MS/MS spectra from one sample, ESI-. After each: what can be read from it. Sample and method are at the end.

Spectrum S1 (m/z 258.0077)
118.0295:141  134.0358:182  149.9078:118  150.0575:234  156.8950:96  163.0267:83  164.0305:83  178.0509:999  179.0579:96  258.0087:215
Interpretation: Tentative composition C9H8NO6S-. tR 1.6 min. Collision energy 15.

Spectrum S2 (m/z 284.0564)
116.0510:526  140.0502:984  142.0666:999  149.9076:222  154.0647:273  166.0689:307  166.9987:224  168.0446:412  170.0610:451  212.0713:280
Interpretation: Tentative composition C15H10NO5-. tR 4.5 min. Collision energy 15.

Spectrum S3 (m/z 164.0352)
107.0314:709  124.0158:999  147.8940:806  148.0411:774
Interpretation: Likely formula C8H7NO3 ([M-H]-, ion C8H6NO3-). tR 1.5 min. Collision energy 15.

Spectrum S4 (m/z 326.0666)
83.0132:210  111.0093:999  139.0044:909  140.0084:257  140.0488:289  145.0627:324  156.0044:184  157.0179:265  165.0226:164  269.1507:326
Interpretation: Unassigned. tR 4.5 min. Collision energy 15.

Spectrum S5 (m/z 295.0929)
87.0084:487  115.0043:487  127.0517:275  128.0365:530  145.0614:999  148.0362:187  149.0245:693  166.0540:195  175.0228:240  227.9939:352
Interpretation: Tentative composition C13H15N2O6-. Likely class: Carboxylic acids and derivatives. The spectrum may be mixed. tR 1.2 min. Collision energy 15.

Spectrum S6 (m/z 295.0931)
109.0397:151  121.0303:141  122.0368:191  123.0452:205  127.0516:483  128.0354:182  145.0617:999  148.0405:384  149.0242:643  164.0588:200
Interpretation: Tentative composition C13H15N2O6-. Likely class: Carboxylic acids and derivatives. tR 1.8 min. Collision energy 15.

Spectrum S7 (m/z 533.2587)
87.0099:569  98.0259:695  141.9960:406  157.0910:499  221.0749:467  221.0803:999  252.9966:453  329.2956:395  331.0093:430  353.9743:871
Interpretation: No confident match or formula. tR 3.1 min. Collision energy 15.

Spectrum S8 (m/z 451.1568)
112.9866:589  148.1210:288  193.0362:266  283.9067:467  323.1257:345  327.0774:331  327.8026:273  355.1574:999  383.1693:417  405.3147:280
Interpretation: Tentative composition C20H28NaO10-. Another ion of the same compound would help confirm this. tR 4.1 min. Collision energy 15.

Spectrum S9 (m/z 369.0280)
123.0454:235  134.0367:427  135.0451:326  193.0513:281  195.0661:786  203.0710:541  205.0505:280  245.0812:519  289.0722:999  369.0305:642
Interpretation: Candidate ion formulas, none certain: C15H13O9S- (score 0.60, explains 89%). The first would be C15H14O9S as [M-H]-. Losses from the precursor: SO3 to 289.0722. The spectrum may be mixed. tR 2.3 min. Collision energy 15.

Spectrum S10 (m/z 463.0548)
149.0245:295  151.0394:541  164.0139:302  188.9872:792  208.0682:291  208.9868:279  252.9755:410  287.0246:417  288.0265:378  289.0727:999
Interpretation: Losses from the precursor: C6H8O6 to 287.0246. tR 2.1 min. Collision energy 15.

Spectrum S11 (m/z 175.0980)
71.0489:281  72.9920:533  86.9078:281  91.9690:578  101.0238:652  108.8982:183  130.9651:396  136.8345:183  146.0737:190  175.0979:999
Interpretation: Tentative composition C8H15O4-. Much of the strong signal is not assigned to this ion. tR 4.6 min. Collision energy 15.

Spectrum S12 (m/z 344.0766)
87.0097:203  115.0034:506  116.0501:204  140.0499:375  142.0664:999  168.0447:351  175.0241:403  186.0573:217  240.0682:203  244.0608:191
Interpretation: Tentative composition C17H14NO7-. Another ion of the same compound would help confirm this. tR 4.5 min. Collision energy 15.

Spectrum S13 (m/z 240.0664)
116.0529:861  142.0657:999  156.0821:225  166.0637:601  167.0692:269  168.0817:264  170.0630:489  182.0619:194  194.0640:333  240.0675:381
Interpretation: Likely formula C14H11NO3 ([M-H]-, ion C14H10NO3-). tR 4.5 min. Collision energy 15.

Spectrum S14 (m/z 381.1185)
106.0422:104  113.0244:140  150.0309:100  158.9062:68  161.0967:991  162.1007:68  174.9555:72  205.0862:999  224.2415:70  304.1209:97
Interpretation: Likely formula C18H22O9 ([M-H]-, ion C18H21O9-). tR 3.7 min. Collision energy 15.

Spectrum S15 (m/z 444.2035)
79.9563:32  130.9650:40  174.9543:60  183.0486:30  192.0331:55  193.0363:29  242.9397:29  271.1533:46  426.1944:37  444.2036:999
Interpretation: Losses from the precursor: H2O to 426.1944. tR 4.2 min. Collision energy 15.

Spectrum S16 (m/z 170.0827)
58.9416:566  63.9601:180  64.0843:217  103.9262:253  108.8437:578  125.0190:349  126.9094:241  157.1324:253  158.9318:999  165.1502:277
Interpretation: Tentative composition C8H12NO3-. A better scan would help confirm this. Much of the strong signal is not assigned to this ion. tR 3.0 min. Collision energy 15.

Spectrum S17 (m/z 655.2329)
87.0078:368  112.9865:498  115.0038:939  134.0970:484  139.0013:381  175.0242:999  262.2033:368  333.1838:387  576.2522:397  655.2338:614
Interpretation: No annotation. tR 4.1 min. Collision energy 15.

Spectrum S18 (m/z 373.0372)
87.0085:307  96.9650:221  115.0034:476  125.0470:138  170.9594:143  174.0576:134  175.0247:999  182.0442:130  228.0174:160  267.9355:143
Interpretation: Candidate ion formulas, none certain: C10H17N2O9S2- (score 0.12, explains 84%). tR 1.5 min. Collision energy 15.

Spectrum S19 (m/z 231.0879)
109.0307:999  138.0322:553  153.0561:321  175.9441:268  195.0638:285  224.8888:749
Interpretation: Likely formula C9H14O4 ([M+HCOO]-, ion C10H15O6-). Another ion of the same compound would help confirm this. tR 3.0 min. Collision energy 15.

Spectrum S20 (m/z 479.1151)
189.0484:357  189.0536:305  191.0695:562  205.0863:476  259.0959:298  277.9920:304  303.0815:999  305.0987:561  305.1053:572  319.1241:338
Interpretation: Losses from the precursor: C6H8O6 to 303.0815. tR 4.0 min. Collision energy 15.

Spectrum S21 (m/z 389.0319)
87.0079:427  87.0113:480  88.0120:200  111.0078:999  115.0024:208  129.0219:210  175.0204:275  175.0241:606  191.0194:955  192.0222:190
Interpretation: Candidate ion formulas, none certain: C10H17N2O10S2- (score 0.27, explains 89%). tR 1.0 min. Collision energy 15.

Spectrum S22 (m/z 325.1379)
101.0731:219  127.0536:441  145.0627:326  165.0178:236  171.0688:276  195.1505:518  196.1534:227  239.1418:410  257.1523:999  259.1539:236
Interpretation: [M-H+HCOONa]- of C12H22N2O4; best candidate, uncertain: Gln-C7:0, CCCCCCC(=O)NC(CCC(N)=O)C(=O)O. Another ion of the same compound would help confirm this. tR 3.7 min. Collision energy 15.

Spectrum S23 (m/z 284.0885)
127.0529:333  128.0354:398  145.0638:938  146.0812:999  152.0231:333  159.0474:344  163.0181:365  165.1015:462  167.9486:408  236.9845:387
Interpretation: Not annotated. tR 1.9 min. Collision energy 15.

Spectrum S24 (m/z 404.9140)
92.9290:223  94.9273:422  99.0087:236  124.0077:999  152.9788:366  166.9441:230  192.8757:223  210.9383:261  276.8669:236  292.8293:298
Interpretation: No annotation. tR 0.7 min. Collision energy 15.

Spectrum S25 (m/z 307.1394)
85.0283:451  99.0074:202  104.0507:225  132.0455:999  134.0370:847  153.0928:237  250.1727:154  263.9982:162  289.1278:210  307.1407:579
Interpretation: Candidate ion formulas, none certain: C14H19N4O4- (score 0.11, explains 63%). Losses from the precursor: H2O to 289.1278. tR 3.3 min. Collision energy 15.

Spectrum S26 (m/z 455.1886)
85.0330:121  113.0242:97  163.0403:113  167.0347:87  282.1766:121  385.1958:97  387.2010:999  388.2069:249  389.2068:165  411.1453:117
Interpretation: Tentative composition C20H32NaO10-. Another ion of the same compound would help confirm this. tR 3.7 min. Collision energy 15.

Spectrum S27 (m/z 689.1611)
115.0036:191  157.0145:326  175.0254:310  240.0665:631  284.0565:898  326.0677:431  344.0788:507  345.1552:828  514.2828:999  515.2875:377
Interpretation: The ion at 344.0788 would be the monomer if this is a proton-bound dimer. tR 4.5 min. Collision energy 15.

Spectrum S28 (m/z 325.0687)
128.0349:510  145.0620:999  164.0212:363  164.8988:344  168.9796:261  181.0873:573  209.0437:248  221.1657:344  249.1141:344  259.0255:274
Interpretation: Candidate ion formulas, none certain: C14H17N2O3S2- (score 0.21, explains 67%). tR 2.6 min. Collision energy 15.

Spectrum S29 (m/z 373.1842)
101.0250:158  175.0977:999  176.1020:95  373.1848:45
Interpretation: Unassigned. tR 4.6 min. Collision energy 15.

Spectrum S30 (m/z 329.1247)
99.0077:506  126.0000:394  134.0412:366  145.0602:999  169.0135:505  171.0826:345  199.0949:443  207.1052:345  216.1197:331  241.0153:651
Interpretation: Tentative composition C15H21O8-. Another ion of the same compound would help confirm this. Much of the strong signal is not assigned to this ion. tR 3.2 min. Collision energy 15.

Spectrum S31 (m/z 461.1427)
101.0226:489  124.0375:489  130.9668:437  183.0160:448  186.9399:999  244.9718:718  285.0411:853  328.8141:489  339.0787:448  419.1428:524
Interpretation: Tentative composition C21H26NaO10-. Another ion of the same compound would help confirm this. Much of the strong signal is not assigned to this ion. tR 3.4 min. Collision energy 15.

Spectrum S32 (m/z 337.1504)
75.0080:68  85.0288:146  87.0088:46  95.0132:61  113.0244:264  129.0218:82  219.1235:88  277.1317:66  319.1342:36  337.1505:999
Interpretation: Tentative composition C14H25O9-. tR 3.1 min. Collision energy 15.

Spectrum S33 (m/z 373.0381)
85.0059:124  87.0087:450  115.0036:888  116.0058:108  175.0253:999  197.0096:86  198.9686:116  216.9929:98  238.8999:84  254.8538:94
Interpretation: Tentative composition C12H14NaO12-. Another ion of the same compound would help confirm this. tR 0.9 min. Collision energy 15.

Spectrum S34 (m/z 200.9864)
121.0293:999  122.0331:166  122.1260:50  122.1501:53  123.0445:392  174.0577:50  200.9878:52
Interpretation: Tentative composition C7H5O5S-. tR 2.2 min. Collision energy 15.

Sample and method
MS platform: Waters SYNAPT G2-S
